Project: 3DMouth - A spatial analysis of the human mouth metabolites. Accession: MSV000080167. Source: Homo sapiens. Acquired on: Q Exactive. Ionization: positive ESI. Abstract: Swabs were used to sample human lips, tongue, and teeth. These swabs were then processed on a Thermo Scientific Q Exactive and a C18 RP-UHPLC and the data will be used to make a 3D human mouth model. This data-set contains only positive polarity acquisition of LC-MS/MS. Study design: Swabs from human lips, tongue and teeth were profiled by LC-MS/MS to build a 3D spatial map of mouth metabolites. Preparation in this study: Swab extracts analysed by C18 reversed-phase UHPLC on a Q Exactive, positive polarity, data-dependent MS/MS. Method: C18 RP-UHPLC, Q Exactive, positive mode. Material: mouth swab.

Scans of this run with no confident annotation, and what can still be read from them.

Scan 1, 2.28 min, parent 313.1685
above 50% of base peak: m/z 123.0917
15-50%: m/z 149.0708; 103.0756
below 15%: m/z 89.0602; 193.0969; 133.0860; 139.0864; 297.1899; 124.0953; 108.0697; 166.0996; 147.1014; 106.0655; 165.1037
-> Tentative formulas, best first: C15H26N2O3P+, score 0.30. Low-mass fragments fit 89.0602 C4H9O2+.

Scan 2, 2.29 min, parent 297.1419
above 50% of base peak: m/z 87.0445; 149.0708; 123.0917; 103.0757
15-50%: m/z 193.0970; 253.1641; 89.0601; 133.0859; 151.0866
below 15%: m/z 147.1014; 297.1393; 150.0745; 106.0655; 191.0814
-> Low-mass fragments fit 89.0601 C4H9O2+, 87.0445 C4H7O2+.

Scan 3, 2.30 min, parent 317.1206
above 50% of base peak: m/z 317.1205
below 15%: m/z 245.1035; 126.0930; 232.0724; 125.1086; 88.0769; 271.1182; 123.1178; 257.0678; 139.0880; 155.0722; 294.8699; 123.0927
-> Tentative composition C12H22NaO8+. A better scan would help confirm this.
